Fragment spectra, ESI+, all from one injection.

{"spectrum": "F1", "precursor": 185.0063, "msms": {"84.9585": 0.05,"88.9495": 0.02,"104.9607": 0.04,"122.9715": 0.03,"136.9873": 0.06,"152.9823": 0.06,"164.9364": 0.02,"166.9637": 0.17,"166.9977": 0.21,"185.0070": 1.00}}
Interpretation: Reads as inorganic or metal-containing ion. RT 45 s.

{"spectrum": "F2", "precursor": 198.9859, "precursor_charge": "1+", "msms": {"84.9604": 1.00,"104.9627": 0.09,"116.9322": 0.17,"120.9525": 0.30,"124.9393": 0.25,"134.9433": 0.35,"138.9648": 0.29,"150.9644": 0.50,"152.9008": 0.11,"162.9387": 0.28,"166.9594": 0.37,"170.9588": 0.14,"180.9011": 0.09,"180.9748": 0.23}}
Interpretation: Reads as inorganic or metal-containing ion. RT 45 s.

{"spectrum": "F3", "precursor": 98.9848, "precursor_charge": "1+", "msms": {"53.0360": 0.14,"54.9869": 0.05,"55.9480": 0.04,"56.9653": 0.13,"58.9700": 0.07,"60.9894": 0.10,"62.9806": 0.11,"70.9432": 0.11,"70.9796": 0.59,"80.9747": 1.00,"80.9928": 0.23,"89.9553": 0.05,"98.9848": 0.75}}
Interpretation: Reads as inorganic or metal-containing ion. RT 46 s.

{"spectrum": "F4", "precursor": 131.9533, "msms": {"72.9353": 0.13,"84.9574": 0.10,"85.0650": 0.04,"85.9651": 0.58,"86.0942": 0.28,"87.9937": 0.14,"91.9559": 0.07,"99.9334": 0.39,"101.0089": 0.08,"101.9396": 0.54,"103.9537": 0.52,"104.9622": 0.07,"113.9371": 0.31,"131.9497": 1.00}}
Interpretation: Reads as inorganic or metal-containing ion. RT 47 s.

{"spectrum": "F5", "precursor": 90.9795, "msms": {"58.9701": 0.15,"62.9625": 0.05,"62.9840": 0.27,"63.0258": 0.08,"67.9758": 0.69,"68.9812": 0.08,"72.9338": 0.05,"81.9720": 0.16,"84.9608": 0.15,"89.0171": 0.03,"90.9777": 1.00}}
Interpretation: Reads as inorganic or metal-containing ion. RT 56 s.

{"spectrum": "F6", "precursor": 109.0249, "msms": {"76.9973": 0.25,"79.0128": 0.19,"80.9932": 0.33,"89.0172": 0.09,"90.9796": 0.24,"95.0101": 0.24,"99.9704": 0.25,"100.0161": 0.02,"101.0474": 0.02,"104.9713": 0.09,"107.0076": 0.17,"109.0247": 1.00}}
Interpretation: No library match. No confident formula. Precursor loses HF to 89.0172, C2H4 to 80.9932, CH2O to 79.0128, CH4O to 76.9973. RT 56 s.

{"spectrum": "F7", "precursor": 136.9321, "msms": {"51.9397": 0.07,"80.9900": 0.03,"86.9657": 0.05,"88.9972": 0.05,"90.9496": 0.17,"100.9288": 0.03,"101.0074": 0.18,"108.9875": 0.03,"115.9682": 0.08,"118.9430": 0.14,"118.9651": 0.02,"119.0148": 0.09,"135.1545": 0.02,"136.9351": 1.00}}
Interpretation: Reads as inorganic or metal-containing ion. RT 58 s.

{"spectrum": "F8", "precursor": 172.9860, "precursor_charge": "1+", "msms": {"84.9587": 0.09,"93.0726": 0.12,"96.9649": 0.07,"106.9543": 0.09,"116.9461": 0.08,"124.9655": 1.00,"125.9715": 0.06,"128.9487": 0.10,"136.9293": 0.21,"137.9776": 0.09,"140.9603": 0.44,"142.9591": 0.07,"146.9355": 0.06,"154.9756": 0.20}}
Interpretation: Reads as inorganic or metal-containing ion. RT 61 s.

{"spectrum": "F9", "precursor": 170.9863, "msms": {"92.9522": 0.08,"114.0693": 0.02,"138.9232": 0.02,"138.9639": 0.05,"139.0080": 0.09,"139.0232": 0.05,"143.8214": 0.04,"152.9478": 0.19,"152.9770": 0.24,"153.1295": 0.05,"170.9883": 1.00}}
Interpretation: Reads as inorganic or metal-containing ion. RT 63 s.

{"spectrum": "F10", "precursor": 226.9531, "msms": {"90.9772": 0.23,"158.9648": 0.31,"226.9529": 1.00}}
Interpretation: Probably not a sample metabolite as such: salt cluster ion, C3H3O6Na4+. RT 64 s.

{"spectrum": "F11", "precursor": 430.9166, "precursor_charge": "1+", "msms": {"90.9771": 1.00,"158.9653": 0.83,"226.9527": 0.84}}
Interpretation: Probably not a sample metabolite as such: salt cluster ion, C6H6O12Na7+. RT 64 s.

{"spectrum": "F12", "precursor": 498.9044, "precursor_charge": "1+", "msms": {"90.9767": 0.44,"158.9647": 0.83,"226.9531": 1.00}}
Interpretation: Probably not a sample metabolite as such: salt cluster ion, C7H3O10F6Na6+. RT 64 s.

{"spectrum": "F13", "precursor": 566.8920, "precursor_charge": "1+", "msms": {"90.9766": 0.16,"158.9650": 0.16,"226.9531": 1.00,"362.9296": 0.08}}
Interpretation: Reads as inorganic or metal-containing ion. RT 65 s.

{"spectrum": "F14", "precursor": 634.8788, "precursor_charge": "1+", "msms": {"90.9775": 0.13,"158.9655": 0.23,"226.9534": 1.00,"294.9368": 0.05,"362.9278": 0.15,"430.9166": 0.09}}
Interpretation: Reads as inorganic or metal-containing ion. RT 65 s.

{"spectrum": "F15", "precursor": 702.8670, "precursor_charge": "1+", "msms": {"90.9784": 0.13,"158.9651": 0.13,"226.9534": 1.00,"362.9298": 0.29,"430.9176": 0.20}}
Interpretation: Probably not a sample metabolite as such: salt cluster ion, C10H10O20Na11+. RT 65 s.

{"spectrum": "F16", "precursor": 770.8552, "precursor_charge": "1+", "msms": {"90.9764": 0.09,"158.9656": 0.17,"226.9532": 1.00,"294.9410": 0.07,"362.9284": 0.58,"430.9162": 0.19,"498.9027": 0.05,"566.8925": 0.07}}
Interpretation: Probably not a sample metabolite as such: salt cluster ion, C11H7O18F6Na10+. This scan alone may not settle the call. RT 65 s.

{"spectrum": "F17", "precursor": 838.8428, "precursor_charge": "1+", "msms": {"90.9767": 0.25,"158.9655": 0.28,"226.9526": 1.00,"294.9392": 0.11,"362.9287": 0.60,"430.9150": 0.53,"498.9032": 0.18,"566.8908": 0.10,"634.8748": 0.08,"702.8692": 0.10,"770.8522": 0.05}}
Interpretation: Probably not a sample metabolite as such: salt cluster ion, C12H8O20F6Na11+. RT 65 s.

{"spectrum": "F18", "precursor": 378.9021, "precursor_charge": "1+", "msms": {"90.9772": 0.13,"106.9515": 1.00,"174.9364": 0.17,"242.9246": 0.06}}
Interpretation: Reads as inorganic or metal-containing ion. RT 67 s.

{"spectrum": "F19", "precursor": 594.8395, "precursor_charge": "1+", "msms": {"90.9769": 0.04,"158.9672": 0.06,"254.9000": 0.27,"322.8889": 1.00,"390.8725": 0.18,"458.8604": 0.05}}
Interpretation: Reads as inorganic or metal-containing ion. RT 67 s.

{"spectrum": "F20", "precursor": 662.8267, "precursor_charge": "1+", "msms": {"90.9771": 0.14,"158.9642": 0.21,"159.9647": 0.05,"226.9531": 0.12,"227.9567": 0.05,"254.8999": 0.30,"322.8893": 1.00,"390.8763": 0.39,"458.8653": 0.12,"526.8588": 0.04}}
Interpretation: Reads as inorganic or metal-containing ion. RT 68 s.

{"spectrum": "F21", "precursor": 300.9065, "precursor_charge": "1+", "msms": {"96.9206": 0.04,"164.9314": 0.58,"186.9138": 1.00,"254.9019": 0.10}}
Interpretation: Reads as inorganic or metal-containing ion. RT 68 s.

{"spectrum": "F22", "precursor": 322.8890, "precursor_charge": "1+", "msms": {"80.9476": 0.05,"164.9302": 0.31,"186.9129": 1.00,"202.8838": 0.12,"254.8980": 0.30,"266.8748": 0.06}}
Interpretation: Reads as inorganic or metal-containing ion. RT 68 s.

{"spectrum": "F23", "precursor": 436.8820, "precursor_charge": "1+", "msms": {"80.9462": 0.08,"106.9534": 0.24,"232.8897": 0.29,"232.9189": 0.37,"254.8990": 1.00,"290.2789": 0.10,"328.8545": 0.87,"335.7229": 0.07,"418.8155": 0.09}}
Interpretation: Reads as inorganic or metal-containing ion. RT 69 s.

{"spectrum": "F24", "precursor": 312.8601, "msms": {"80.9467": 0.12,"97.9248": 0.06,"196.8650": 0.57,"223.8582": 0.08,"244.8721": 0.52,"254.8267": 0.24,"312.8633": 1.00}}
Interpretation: Reads as inorganic or metal-containing ion. RT 69 s.

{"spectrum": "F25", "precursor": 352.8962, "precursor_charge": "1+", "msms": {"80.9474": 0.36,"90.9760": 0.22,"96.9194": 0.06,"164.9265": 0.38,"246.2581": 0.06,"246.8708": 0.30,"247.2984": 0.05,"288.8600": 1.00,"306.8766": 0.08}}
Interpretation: Reads as inorganic or metal-containing ion. RT 70 s.

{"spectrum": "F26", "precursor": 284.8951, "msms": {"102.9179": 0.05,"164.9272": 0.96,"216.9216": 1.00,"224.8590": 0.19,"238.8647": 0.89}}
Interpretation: Reads as inorganic or metal-containing ion. RT 70 s.

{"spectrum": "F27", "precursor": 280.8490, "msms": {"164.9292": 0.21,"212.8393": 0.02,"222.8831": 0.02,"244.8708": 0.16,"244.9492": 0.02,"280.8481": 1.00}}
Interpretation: Reads as inorganic or metal-containing ion. RT 70 s.

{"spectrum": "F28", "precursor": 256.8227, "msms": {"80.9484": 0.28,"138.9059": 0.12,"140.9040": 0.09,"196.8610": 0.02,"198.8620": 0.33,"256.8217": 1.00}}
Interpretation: Reads as inorganic or metal-containing ion. RT 71 s.

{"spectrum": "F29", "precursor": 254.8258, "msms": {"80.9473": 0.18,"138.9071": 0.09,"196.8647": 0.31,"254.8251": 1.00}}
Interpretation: Probably not a sample metabolite as such: salt cluster ion, Cl4Na5+. RT 71 s.

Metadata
Species: Mus musculus
Instrument: 6545 Q-TOF LC/MS
This injection: treatment: ARDS, sham treatment; extract: chloroform-methanol-water (1:3:1); health: ARDS; latitude and longitude as deposited: 40.00 N, 83.02 W; material: bronchoalveolar lavage fluid
Data set: Untargeted metabolomics of mice BALF (treatment of ARDS with EVs) (POS mode 1E4 1E3)
